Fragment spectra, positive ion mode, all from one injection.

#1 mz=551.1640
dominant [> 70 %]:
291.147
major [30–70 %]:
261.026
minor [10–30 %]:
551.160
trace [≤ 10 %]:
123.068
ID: Candidate ion formulas, none certain: C22H31O16+ (100% of fragment height); C19H35O16S+ (100% of fragment height). It comes off at 374 s.

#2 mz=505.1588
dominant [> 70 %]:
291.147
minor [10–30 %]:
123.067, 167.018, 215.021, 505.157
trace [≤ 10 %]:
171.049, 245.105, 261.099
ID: Best ion formula, uncertain: C23H29N4O5S2+. It comes off at 359 s.
Fragment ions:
- 167.018 C8H7O2S+
- 171.049 C8H11O2S+
- 505.157 precursor

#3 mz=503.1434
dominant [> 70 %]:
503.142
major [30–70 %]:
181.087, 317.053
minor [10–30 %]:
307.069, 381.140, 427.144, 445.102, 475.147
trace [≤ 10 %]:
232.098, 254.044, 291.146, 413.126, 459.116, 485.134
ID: Ion C23H27N4O5S2+, likely [M+H]+ of C23H26N4O5S2; structure open. It comes off at 404 s.
Fragment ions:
- 181.087 C10H13O3+
- 232.098 C13H14NO3+
- 445.102 C20H21N4O4S2+ (loss of C3H6O)
- 459.116 C21H23N4O4S2+ (loss of C2H4O)
- 475.147 C22H27N4O4S2+ (loss of CO)
- 485.134 C23H25N4O4S2+ (loss of H2O)
- 503.142 precursor

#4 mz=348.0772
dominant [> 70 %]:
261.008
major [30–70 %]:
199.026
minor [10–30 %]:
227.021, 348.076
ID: Best ion formula, uncertain: C14H22NO3S3+. This scan alone may not settle the call. It comes off at 304 s.
Fragment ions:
- 199.026 C9H11OS2+ (loss of C5H11NO2S)
- 227.021 C10H11O2S2+ (loss of C4H11NOS)
- 261.008 C10H13O2S3+ (loss of C4H9NO)
- 348.076 precursor

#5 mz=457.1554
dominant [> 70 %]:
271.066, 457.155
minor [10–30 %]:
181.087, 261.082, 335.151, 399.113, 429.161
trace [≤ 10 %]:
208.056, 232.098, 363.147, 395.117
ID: Ion C22H25N4O5S+, likely [M+H]+ of C22H24N4O5S; structure open. It comes off at 346 s.
Fragment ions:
- 181.087 C10H13O3+
- 208.056 C9H10N3OS+
- 232.098 C13H14NO3+
- 335.151 C19H19N4O2+ (loss of C3H6O3S)
- 395.117 C20H19N4O3S+ (loss of C2H6O2)
- 399.113 C19H19N4O4S+ (loss of C3H6O)
- 429.161 C21H25N4O4S+ (loss of CO)
- 457.155 precursor

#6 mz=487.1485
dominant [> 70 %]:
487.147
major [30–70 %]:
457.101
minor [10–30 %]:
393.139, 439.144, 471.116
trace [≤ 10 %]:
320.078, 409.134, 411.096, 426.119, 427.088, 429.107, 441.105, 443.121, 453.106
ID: Losses from the precursor: CH4S to 439.144. Candidate ion formulas, none certain: C21H27O13+ (100% of fragment height). It comes off at 437 s.

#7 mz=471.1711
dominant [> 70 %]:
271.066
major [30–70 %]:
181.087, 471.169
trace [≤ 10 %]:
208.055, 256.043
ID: Best ion formula, uncertain: C23H27N4O5S+. It comes off at 380 s.
Fragment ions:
- 181.087 C10H13O3+
- 208.055 C9H10N3OS+
- 471.169 precursor

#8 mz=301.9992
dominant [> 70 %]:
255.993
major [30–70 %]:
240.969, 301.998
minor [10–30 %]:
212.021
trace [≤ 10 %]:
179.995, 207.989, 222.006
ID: Reads as metal adduct ion. It comes off at 415 s.

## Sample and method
Species named by the depositors: Burkholderia cenocepacia
Acquired on: impact II
Study: Burkholderia trimethoprim SCFM2vsLB
